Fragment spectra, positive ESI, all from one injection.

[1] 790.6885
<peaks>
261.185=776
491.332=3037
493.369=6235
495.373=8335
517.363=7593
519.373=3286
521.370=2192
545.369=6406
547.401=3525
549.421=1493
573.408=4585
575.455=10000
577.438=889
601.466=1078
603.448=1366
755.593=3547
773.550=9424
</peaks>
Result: Tentative composition C49H92NO6+. Some main peaks are unassigned, so the spectrum may be mixed. Retention 1562 s.

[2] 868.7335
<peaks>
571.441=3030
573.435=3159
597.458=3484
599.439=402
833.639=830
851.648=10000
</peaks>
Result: Composition C55H98NO6+; not identified further. This scan alone may not settle the call. Some main peaks are unassigned, so the spectrum may be mixed. Retention 1566 s.

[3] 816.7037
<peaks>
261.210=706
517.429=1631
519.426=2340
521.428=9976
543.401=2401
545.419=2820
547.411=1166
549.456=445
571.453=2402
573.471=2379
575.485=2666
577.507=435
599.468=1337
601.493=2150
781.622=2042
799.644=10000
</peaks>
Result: Tentative composition C51H94NO6+. Some main peaks are unassigned, so the spectrum may be mixed. Retention 1569 s.

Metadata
Organism or sample type: Homo sapiens
Mass spectrometer: LTQ Velos ETD
Study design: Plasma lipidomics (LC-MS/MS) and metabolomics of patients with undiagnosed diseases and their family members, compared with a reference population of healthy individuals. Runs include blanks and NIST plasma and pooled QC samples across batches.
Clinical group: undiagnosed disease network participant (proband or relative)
Method: LC-MS/MS lipidomics, positive mode
Material: blood plasma
Title: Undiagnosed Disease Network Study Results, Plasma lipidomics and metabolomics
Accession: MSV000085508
